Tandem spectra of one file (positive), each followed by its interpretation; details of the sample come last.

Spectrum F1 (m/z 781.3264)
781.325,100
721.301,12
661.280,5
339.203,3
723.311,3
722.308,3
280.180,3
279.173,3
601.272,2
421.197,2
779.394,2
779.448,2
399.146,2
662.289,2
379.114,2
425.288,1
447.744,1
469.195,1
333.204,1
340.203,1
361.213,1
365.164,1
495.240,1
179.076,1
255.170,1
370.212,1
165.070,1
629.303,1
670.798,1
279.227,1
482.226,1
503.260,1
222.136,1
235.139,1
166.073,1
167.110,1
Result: Best ion formula, uncertain: C36H54NaO17+. Confidence 0.59. Retention time: 236 s.
Peak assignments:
- 165.070 C13H9+
- 255.170 C16H24NaO+
- 279.227 C16H32NaO2+
- 721.301 C34H50NaO15+
- 723.311 C34H52NaO15+
- 781.325 C36H54NaO17+ precursor

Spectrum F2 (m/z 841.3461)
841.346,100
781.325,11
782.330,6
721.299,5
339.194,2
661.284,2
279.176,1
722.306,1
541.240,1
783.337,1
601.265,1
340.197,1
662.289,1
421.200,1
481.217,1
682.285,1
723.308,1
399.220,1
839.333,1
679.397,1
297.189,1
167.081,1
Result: Losses from the precursor: C2H4O2 to 781.325, C6H12O6 to 661.284. No confident formula. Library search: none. Retention time: 237 s.

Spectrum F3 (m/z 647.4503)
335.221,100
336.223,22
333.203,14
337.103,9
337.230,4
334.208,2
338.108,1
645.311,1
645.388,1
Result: Best ion formula, uncertain: C36H64NaO8+. Confidence 0.80. Retention time: 239 s.

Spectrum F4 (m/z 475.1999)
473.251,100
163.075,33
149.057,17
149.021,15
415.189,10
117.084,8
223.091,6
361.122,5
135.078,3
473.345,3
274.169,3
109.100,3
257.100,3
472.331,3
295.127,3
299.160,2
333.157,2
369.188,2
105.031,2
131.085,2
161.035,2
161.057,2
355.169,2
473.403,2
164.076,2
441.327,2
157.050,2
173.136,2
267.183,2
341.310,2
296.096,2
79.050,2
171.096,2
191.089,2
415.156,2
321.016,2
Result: Best ion formula, uncertain: C25H31O9+. A better scan would help confirm this. Retention time: 239 s.

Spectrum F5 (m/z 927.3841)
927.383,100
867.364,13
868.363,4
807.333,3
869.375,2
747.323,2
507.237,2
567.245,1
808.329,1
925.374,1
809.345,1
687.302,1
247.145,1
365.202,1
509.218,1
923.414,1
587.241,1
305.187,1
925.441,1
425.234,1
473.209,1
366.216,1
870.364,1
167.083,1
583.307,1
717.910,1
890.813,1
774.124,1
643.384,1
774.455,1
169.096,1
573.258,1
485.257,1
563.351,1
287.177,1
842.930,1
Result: Losses from the precursor: C2H4O2 to 867.364, C6H12O6 to 747.323. No confident formula. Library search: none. Retention time: 240 s.

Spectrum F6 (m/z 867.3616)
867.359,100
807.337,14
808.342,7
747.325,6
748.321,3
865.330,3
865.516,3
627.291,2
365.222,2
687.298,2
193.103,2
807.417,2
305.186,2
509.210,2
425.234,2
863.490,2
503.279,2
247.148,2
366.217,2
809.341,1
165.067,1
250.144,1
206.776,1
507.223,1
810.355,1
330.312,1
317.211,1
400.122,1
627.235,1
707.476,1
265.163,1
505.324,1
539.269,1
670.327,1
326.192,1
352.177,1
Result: Best ion formula, uncertain: C40H60NaO19+. Confidence 0.57. Retention time: 241 s.
Peak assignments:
- 247.148 C19H19+
- 265.163 C12H25O6+
- 317.211 C20H29O3+
- 627.235 C31H40NaO12+
- 627.291 C29H48NaO13+
- 687.298 C34H48NaO13+
- 747.325 C38H51O15+
- 807.337 C38H56NaO17+
- 867.359 C40H60NaO19+ precursor

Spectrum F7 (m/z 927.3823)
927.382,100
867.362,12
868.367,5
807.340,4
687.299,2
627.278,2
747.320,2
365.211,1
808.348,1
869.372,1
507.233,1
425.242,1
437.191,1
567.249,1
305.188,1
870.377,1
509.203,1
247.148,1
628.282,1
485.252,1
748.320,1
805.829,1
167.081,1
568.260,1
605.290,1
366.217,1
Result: Losses from the precursor: C2H4O2 to 867.362, C6H12O6 to 747.320. No confident formula. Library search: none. Retention time: 241 s.

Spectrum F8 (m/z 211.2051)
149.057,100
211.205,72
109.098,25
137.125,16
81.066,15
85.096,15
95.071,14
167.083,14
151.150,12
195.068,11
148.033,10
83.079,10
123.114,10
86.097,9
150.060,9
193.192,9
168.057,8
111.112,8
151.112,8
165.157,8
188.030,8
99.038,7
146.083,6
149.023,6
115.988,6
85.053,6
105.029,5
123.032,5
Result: Best ion formula, uncertain: C14H27O+. A better scan would help confirm this. Some main peaks are unassigned, so the spectrum may be mixed. Retention time: 242 s.

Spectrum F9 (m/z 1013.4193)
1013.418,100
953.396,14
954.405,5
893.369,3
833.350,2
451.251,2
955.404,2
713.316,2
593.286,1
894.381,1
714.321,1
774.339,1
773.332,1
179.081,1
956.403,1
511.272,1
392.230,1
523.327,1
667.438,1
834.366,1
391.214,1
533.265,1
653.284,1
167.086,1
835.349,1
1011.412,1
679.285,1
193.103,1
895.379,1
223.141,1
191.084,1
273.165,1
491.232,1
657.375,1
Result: Best ion formula, uncertain: C46H70NaO23+. A better scan would help confirm this. Confidence 0.72. Retention time: 245 s.
Peak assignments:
- 167.086 C13H11+
- 391.214 C22H31O6+
- 593.286 C29H46NaO11+
- 833.350 C40H58NaO17+

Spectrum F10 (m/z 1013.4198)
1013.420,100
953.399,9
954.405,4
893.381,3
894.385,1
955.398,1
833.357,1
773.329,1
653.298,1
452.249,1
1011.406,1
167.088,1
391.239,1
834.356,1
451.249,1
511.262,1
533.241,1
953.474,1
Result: Best ion formula, uncertain: C46H70NaO23+. A better scan would help confirm this. Confidence 0.71. Retention time: 246 s.

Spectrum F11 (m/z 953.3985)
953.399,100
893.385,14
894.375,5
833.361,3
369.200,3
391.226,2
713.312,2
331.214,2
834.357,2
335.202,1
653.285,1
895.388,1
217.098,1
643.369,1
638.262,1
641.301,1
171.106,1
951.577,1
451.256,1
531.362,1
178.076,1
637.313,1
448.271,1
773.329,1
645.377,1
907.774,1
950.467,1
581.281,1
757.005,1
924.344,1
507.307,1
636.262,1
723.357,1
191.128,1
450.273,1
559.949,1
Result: Best ion formula, uncertain: C44H66NaO21+. A better scan would help confirm this. Confidence 0.79. Retention time: 246 s.
Peak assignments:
- 191.128 C9H19O4+
- 369.200 C21H30NaO4+
- 773.329 C38H54NaO15+
- 893.385 C44H61O19+
- 953.399 C44H66NaO21+ precursor

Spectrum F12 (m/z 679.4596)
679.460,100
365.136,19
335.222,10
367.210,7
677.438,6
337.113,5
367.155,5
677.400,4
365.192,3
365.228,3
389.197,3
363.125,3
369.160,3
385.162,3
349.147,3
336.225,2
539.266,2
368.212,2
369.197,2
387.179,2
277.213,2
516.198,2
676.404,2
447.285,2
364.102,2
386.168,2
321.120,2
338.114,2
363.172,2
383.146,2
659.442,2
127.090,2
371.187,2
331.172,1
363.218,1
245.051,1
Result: Best ion formula, uncertain: C33H68NaO12+. Another ion of the same compound would help confirm this. Retention time: 247 s.

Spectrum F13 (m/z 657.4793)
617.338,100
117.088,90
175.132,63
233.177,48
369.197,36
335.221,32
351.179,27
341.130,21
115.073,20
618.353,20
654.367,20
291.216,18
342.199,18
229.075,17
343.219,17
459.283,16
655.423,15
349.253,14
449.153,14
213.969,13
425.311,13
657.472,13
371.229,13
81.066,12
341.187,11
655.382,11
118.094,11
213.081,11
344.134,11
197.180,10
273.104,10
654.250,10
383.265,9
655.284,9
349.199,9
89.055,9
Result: Best ion formula, uncertain: C33H69O12+. A better scan would help confirm this. Some main peaks are unassigned, so the spectrum may be mixed. Retention time: 247 s.

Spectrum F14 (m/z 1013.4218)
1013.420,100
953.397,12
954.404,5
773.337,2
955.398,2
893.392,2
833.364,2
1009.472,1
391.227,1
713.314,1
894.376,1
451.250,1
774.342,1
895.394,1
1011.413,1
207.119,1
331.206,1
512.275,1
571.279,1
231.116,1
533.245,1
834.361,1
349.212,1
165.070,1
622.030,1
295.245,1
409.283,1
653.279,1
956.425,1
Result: Best ion formula, uncertain: C46H70NaO23+. A better scan would help confirm this. Confidence 0.72. Retention time: 248 s.
Peak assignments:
- 165.070 C13H9+
- 571.279 C30H44NaO9+

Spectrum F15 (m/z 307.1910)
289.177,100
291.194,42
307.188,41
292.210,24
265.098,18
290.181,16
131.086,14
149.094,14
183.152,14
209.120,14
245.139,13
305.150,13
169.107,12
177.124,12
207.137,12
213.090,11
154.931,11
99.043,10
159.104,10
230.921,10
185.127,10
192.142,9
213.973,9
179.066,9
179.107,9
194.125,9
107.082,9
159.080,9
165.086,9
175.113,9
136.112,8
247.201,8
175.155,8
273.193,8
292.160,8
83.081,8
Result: Best ion formula, uncertain: C18H27O4+. Retention time: 248 s.

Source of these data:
Organism: Homo sapiens
Mass spectrometer: maXis
Study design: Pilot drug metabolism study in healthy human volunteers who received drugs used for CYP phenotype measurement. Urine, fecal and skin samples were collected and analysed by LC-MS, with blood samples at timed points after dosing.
Run details: clinical group: healthy; material: skin
Data set: DrugMetabolism
Keywords: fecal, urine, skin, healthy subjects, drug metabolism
